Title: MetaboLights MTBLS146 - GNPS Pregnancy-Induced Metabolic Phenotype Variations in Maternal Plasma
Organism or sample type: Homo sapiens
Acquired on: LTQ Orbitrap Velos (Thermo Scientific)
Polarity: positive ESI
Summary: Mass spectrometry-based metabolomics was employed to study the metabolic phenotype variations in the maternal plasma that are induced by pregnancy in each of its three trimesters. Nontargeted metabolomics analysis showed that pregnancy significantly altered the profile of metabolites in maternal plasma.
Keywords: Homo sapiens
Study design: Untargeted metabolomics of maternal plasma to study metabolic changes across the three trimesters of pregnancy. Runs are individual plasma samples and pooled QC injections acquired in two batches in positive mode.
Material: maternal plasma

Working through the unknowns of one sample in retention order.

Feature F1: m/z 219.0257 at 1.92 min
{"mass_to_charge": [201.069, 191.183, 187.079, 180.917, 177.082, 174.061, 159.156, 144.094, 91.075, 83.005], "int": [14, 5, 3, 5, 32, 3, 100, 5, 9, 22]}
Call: Likely inorganic or metal-containing ion. This scan alone may not settle the call. Estimated probability 0.77.

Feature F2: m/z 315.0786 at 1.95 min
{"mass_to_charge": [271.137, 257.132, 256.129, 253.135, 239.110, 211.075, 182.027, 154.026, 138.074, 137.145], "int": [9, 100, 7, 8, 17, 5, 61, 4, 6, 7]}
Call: Best ion formula, uncertain: C10H16N2NaO8+. This scan alone may not settle the call. Some main peaks are unassigned, so the spectrum may be mixed.

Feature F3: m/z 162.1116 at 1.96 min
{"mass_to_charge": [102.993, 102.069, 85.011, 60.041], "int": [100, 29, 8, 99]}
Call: Best ion formula, uncertain: C7H16NO3+. This scan alone may not settle the call. Some main peaks are unassigned, so the spectrum may be mixed.

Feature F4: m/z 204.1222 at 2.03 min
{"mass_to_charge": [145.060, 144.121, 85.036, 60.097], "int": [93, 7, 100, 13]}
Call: The ion is C9H18NO4+. This scan alone may not settle the call. Some main peaks are unassigned, so the spectrum may be mixed.

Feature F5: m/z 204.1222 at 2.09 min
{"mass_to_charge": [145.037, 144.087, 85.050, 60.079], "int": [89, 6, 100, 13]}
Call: Best ion formula, uncertain: C9H18NO4+. This scan alone may not settle the call.

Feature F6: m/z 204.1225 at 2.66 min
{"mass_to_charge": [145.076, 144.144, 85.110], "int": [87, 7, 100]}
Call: Best ion formula, uncertain: C9H18NO4+. This scan alone may not settle the call. Some main peaks are unassigned, so the spectrum may be mixed.

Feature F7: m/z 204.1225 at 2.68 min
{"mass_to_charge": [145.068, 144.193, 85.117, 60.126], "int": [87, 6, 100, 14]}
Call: Best ion formula, uncertain: C9H18NO4+. This scan alone may not settle the call. Some main peaks are unassigned, so the spectrum may be mixed.

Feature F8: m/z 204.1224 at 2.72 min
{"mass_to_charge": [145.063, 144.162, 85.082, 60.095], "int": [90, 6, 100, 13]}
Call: Best ion formula, uncertain: C9H18NO4+. This scan alone may not settle the call. Some main peaks are unassigned, so the spectrum may be mixed.

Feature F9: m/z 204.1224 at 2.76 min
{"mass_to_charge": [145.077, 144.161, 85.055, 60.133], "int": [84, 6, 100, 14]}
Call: Best ion formula, uncertain: C9H18NO4+. This scan alone may not settle the call. Some main peaks are unassigned, so the spectrum may be mixed.

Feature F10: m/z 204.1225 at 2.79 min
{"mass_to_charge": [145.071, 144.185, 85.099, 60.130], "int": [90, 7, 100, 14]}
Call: Best ion formula, uncertain: C9H18NO4+. This scan alone may not settle the call. Some main peaks are unassigned, so the spectrum may be mixed.

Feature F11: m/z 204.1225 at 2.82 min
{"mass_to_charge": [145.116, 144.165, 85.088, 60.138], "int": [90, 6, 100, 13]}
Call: Best ion formula, uncertain: C9H18NO4+. This scan alone may not settle the call. Some main peaks are unassigned, so the spectrum may be mixed.

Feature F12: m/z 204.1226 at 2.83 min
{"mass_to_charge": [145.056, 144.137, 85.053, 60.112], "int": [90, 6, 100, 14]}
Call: Best ion formula, uncertain: C9H18NO4+. This scan alone may not settle the call. Some main peaks are unassigned, so the spectrum may be mixed.

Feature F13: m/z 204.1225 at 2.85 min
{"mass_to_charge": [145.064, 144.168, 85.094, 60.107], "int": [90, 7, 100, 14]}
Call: Best ion formula, uncertain: C9H18NO4+. This scan alone may not settle the call. Some main peaks are unassigned, so the spectrum may be mixed.

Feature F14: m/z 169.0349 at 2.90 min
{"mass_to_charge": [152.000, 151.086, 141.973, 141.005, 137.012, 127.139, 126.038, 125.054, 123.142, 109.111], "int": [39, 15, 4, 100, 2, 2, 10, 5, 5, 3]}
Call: [M+H]+ of C5H4N4O3, probably Uric acid, O=c1[nH]c(=O)c2[nH]c(O)nc2[nH]1. This scan alone may not settle the call. Estimated probability 0.73.
Possible structures for C5H4N4O3 [M+H]+ (probability): Uric acid, O=c1[nH]c(=O)c2[nH]c(O)nc2[nH]1, p=0.73; other, p=0.27

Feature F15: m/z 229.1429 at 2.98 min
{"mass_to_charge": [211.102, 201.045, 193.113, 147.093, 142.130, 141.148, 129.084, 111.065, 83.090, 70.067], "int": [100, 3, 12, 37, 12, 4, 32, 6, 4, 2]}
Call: Best ion formula, uncertain: C12H21O4+. This scan alone may not settle the call. Some main peaks are unassigned, so the spectrum may be mixed.

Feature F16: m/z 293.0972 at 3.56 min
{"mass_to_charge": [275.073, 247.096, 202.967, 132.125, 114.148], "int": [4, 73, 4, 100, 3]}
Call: Best ion formula, uncertain: C10H17N2O8+. Another ion of the same compound would help confirm this.

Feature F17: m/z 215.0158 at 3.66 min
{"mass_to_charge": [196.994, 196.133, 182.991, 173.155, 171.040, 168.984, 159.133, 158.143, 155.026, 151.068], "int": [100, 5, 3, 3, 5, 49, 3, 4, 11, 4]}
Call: Best ion formula, uncertain: C6H8NaO7+. This scan alone may not settle the call. Some main peaks are unassigned, so the spectrum may be mixed.

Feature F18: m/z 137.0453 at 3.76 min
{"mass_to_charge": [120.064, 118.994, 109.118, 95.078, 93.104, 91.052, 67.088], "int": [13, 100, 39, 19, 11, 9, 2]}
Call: Best ion formula, uncertain: C5H5N4O+. This scan alone may not settle the call. Some main peaks are unassigned, so the spectrum may be mixed.

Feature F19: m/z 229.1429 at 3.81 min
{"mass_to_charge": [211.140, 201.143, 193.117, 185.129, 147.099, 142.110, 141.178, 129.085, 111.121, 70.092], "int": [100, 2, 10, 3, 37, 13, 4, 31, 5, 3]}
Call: The ion is C12H21O4+. This scan alone may not settle the call. Some main peaks are unassigned, so the spectrum may be mixed.

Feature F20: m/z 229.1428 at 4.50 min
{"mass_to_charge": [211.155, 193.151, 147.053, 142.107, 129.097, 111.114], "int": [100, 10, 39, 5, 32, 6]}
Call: The ion is C12H21O4+. This scan alone may not settle the call. Some main peaks are unassigned, so the spectrum may be mixed.

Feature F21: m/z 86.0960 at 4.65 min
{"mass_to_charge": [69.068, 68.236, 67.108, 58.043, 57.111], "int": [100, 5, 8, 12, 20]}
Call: Best ion formula, uncertain: C5H12N+.

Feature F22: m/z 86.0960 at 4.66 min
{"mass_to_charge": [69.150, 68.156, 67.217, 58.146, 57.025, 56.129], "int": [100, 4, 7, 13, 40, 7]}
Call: Best ion formula, uncertain: C5H12N+. This scan alone may not settle the call. Some main peaks are unassigned, so the spectrum may be mixed.

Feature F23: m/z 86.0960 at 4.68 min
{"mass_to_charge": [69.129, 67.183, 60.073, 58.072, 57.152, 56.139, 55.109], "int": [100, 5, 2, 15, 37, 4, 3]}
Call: Best ion formula, uncertain: C5H12N+. This scan alone may not settle the call. Some main peaks are unassigned, so the spectrum may be mixed.

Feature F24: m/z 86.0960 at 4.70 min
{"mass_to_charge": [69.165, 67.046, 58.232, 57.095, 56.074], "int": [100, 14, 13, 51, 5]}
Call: Best ion formula, uncertain: C5H12N+. This scan alone may not settle the call. Some main peaks are unassigned, so the spectrum may be mixed.

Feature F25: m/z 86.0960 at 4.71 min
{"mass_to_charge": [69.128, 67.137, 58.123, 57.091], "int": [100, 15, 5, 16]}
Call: Best ion formula, uncertain: C5H12N+. This scan alone may not settle the call. Some main peaks are unassigned, so the spectrum may be mixed.

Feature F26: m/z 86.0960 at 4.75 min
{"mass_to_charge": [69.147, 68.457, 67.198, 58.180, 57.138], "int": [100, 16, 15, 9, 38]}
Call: The ion is C5H12N+. This scan alone may not settle the call. Some main peaks are unassigned, so the spectrum may be mixed.

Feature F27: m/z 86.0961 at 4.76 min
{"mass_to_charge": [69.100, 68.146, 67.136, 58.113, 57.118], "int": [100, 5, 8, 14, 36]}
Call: The ion is C5H12N+. This scan alone may not settle the call. Some main peaks are unassigned, so the spectrum may be mixed.

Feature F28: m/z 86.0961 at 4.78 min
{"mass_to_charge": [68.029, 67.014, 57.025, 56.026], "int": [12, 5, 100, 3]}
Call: Best ion formula, uncertain: C5H12N+. This scan alone may not settle the call. Some main peaks are unassigned, so the spectrum may be mixed.

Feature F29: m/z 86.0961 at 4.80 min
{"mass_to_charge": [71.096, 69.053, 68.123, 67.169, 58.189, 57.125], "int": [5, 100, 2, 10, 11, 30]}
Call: Best ion formula, uncertain: C5H12N+. This scan alone may not settle the call. Some main peaks are unassigned, so the spectrum may be mixed.

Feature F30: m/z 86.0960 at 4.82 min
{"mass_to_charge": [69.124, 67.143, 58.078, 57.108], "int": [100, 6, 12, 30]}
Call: Best ion formula, uncertain: C5H12N+. This scan alone may not settle the call. Some main peaks are unassigned, so the spectrum may be mixed.

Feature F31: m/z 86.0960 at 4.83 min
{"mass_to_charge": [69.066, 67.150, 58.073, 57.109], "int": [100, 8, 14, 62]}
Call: Best ion formula, uncertain: C5H12N+.

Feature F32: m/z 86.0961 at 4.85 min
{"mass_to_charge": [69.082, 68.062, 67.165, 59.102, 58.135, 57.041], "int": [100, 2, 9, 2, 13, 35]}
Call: Best ion formula, uncertain: C5H12N+. This scan alone may not settle the call. Some main peaks are unassigned, so the spectrum may be mixed.

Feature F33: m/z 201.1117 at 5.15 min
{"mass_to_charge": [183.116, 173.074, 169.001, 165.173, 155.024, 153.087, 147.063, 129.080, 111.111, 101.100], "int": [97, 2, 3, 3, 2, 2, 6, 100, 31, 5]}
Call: Best ion formula, uncertain: C10H17O4+. This scan alone may not settle the call. Some main peaks are unassigned, so the spectrum may be mixed.

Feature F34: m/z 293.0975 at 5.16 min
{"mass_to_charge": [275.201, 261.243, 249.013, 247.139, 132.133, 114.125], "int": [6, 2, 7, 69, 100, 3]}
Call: Best ion formula, uncertain: C10H17N2O8+. Another ion of the same compound would help confirm this. Some main peaks are unassigned, so the spectrum may be mixed.
